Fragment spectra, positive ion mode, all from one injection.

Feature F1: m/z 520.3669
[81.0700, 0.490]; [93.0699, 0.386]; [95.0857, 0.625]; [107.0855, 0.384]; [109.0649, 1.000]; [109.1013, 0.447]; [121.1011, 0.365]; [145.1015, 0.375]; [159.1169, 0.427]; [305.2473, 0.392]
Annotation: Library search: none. Ranked ion formulas (unconfirmed): C27H54NO6S+, score 0.55. Under C27H54NO6S+: assigned ions: 159.1169 C12H15+, 145.1015 C11H13+, 109.1013 C8H13+, 109.0649 C7H9O+, 107.0855 C8H11+, 95.0857 C7H11+, 93.0699 C7H9+, 81.0700 C6H9+. RT 4.0 min.

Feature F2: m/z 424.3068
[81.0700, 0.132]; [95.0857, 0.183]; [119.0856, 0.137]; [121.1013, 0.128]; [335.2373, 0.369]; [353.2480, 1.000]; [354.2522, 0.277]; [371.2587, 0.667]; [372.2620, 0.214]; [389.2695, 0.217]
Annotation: [M+NH4]+ of C24H38O5; probably 3-Dehydrocholic acid, CC(CCC(=O)O)C1CCC2C3C(O)CC4CC(=O)CCC4(C)C3CC(O)C12C or a near isomer. Class: Steroids and steroid derivatives. (p = 0.84). RT 4.0 min.
Peak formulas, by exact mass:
  m/z 81.0700 C6H9+
  m/z 95.0857 C7H11+
  m/z 119.0856 C9H11+
  m/z 335.2373 C24H31O+ (loss of H11NO4)
  m/z 353.2480 C24H33O2+ (loss of H9NO3)
  m/z 371.2587 C24H35O3+ (loss of 2 H2O + NH3)
  m/z 389.2695 C24H37O4+ (loss of H2O + NH3)
Chance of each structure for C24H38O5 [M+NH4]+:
  3-Dehydrocholic acid, CC(CCC(=O)O)C1CCC2C3C(O)CC4CC(=O)CCC4(C)C3CC(O)C12C (37%)
  something else (63%)

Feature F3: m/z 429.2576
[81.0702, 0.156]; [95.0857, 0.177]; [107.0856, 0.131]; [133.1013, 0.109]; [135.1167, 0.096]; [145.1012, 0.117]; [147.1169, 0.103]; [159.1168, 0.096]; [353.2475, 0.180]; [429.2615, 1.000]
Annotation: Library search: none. Ranked ion formulas (unconfirmed): C25H37N2O2S+, score 0.46. Low-mass fragments fit 159.1168 C12H15+, 147.1169 C11H15+, 145.1012 C11H13+, 135.1167 C10H15+, 107.0856 C8H11+, 95.0857 C7H11+, 81.0702 C6H9+. RT 4.0 min.

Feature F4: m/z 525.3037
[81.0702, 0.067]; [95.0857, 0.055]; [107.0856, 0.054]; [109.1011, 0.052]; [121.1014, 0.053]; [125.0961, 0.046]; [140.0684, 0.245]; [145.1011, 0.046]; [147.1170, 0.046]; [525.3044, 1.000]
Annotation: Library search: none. Formula: undetermined. Low-mass fragments fit 147.1170 C11H15+, 145.1011 C11H13+, 109.1011 C8H13+, 107.0856 C8H11+, 95.0857 C7H11+, 81.0702 C6H9+. RT 4.0 min.

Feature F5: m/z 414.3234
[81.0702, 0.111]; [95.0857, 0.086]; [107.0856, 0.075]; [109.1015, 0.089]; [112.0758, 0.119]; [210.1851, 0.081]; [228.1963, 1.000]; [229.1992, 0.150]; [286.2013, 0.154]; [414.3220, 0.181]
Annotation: Likely formula C23H43NO5 ([M+H]+, ion C23H44NO5+). A better scan would help confirm this. (p = 0.72). RT 4.1 min.
Peak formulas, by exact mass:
  m/z 81.0702 C6H9+
  m/z 95.0857 C7H11+
  m/z 107.0856 C8H11+
  m/z 109.1015 C8H13+
  m/z 112.0758 C6H10NO+
  m/z 210.1851 C13H24NO+
  m/z 228.1963 C13H26NO2+
  m/z 286.2013 C15H28NO4+
  m/z 414.3220 precursor

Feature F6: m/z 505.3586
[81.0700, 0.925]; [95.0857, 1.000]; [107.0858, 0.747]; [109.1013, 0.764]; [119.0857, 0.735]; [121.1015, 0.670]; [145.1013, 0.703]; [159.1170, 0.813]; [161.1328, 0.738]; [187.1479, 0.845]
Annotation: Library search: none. Ranked ion formulas (unconfirmed): C36H45N2+, score 0.08. Low-mass fragments fit 161.1328 C12H17+, 159.1170 C12H15+, 145.1013 C11H13+, 119.0857 C9H11+, 109.1013 C8H13+, 107.0858 C8H11+, 95.0857 C7H11+, 81.0700 C6H9+. RT 4.1 min.

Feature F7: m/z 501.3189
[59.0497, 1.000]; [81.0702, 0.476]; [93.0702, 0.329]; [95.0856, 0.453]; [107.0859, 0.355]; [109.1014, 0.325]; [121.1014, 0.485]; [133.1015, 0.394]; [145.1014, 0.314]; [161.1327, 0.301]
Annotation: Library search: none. Formula: undetermined. Low-mass fragments fit 161.1327 C12H17+, 145.1014 C11H13+, 109.1014 C8H13+, 107.0859 C8H11+, 95.0856 C7H11+, 93.0702 C7H9+, 81.0702 C6H9+, 59.0497 C3H7O+. RT 4.1 min.

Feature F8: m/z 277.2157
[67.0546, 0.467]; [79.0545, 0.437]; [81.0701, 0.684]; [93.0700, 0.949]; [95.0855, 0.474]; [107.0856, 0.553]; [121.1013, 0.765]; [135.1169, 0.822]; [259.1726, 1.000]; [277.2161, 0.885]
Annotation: Composition C18H29O2+; not identified further. Class: Fatty Acyls. (p = 1.00). RT 4.1 min.
Peak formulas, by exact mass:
  m/z 67.0546 C5H7+
  m/z 79.0545 C6H7+
  m/z 81.0701 C6H9+
  m/z 93.0700 C7H9+
  m/z 95.0855 C7H11+
  m/z 107.0856 C8H11+
  m/z 135.1169 C10H15+
  m/z 277.2161 precursor

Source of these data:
Species: Mus musculus
Instrument: Q Exactive
Sample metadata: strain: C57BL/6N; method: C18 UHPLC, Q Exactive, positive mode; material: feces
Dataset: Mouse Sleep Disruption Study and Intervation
Tags: Sleep Disruption
Accession: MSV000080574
